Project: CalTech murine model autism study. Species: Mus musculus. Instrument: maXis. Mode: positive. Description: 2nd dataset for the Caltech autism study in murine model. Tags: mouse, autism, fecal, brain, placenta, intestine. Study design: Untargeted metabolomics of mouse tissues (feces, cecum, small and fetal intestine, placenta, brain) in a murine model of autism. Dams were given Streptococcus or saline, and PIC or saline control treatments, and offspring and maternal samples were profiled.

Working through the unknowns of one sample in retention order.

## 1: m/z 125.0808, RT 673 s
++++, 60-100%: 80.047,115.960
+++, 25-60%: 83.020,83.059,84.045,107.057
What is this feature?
Best ion formula, uncertain: C5H9N4+. A better scan would help confirm this.

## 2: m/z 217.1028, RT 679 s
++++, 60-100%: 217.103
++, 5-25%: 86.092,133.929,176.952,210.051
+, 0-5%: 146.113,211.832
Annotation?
Reads as inorganic or metal-containing ion. A better scan would help confirm this. Estimated probability 0.65.

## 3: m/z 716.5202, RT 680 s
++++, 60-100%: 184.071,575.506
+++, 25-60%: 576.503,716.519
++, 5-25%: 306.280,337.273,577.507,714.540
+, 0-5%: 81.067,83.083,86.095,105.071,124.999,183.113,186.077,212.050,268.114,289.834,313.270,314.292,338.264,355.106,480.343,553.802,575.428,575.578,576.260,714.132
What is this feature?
Composition C39H75NO8P+; not identified further. Estimated probability 1.00.
Peak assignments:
- m/z 184.071 C5H15NO4P+
- m/z 306.280 C20H36NO+
- m/z 337.273 C21H37O3+
- m/z 576.503 C33H71NO4P+
- m/z 716.519 precursor

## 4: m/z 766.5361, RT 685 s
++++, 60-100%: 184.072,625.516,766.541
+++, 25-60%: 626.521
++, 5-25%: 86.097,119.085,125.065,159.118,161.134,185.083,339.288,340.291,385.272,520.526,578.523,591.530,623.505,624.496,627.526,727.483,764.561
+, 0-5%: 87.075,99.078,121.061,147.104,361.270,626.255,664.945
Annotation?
Neutral losses: C2H8NO4P to 625.516. By mass alone: 119.085 C9H11+.

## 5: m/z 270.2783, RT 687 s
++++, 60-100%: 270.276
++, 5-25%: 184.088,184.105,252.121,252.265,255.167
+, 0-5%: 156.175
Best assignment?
Best ion formula, uncertain: C17H36NO+.

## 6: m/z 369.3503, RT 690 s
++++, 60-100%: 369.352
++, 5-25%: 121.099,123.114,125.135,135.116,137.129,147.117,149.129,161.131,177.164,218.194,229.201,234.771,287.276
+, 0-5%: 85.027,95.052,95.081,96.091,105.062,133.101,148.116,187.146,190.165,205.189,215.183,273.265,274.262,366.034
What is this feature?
Best ion formula, uncertain: C27H45+.

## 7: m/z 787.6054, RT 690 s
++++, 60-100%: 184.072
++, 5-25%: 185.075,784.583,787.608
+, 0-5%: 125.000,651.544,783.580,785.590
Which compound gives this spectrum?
Best ion formula, uncertain: C44H85NO8P+. The selected precursor is its M+1 isotope peak. Estimated probability 0.82.

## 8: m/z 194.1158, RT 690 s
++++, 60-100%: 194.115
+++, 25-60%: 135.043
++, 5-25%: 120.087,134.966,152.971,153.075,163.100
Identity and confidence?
Composition C11H16NO2+; not identified further. A better scan would help confirm this.

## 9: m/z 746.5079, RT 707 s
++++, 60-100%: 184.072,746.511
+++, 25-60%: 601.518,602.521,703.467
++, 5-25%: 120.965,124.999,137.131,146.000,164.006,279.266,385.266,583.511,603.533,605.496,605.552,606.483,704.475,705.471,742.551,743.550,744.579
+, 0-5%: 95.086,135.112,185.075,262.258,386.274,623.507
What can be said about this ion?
Best ion formula, uncertain: C41H74NNaO7P+. Class: Glycerophospholipids. Estimated probability 0.61.
Peak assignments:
- m/z 95.086 C7H11+
- m/z 137.131 C10H17+
- m/z 146.000 C4H5NO3P+
- m/z 279.266 C19H35O+
- m/z 386.274 C19H42NNaO3P+
- m/z 601.518 C39H69O4+
- m/z 605.496 C36H71NaO3P+
- m/z 703.467 C39H69NaO7P+ (C2H5N lost)
- m/z 746.511 precursor

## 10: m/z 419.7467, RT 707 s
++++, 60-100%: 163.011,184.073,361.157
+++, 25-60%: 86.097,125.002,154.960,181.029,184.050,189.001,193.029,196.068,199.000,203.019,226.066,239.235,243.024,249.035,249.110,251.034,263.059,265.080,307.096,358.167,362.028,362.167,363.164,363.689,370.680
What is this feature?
By mass alone: 86.097 C5H12N+.

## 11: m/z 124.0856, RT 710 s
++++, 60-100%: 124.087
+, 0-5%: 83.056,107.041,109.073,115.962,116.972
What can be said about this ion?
Best ion formula, uncertain: C6H10N3+. A better scan would help confirm this.

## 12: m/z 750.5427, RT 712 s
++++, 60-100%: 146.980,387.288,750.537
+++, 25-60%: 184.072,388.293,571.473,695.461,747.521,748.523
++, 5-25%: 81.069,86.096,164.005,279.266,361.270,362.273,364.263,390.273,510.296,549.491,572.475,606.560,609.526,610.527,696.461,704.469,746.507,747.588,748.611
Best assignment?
Composition C43H77NO7P+; not identified further. Estimated probability 0.96.
Peak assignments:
- m/z 81.069 C6H9+
- m/z 86.096 C5H12N+
- m/z 184.072 C5H15NO4P+
- m/z 279.266 C19H35O+
- m/z 361.270 C23H37O3+
- m/z 364.263 C25H34NO+
- m/z 387.288 C25H39O3+
- m/z 390.273 C20H41NO4P+
- m/z 510.296 C27H45NO6P+
- m/z 606.560 C42H72NO+
- m/z 610.527 C37H73NO3P+
- m/z 750.537 precursor

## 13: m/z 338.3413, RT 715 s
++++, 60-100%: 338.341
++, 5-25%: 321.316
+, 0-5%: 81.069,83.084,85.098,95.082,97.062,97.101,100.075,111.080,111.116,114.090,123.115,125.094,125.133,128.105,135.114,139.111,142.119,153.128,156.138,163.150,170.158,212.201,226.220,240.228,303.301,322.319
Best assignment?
Composition C22H44NO+; not identified further.

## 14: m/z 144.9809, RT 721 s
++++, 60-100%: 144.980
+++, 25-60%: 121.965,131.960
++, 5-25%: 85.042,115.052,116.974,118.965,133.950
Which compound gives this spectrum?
Reads as iron adduct ion (FeC3H7NO2+). A better scan would help confirm this. Estimated probability 0.91.

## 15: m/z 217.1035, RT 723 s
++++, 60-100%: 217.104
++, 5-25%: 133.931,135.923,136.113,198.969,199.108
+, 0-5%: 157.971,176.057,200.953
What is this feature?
Reads as inorganic or metal-containing ion. A better scan would help confirm this. Estimated probability 0.78.

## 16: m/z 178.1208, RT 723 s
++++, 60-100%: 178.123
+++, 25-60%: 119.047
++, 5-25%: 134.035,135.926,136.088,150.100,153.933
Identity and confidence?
Best ion formula, uncertain: C11H16NO+. A better scan would help confirm this. Estimated probability 0.85.
Peak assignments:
- m/z 119.047 C8H7O+ (C3H9N lost)
- m/z 178.123 precursor

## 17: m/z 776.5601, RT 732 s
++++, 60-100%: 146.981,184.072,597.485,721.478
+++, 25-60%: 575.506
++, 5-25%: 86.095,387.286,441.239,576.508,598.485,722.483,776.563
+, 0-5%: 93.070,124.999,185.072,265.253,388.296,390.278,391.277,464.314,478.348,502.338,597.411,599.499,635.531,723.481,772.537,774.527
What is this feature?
Best ion formula, uncertain: C45H79NO7P+.

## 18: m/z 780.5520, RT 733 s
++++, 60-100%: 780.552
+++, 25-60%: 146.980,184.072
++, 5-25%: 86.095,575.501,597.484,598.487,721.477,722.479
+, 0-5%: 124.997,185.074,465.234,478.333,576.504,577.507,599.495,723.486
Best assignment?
Best ion formula, uncertain: C42H80NNaO8P+. Estimated probability 0.62.
Peak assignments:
- m/z 86.095 C5H12N+
- m/z 146.980 C2H5NaO4P+
- m/z 721.477 C39H71NaO8P+ (C3H9N lost)
- m/z 723.486 C39H73NaO8P+ (C3H7N lost)

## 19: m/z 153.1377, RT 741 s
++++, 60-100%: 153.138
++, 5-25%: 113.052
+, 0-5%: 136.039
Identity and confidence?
Best ion formula, uncertain: C9H17N2+. A better scan would help confirm this.
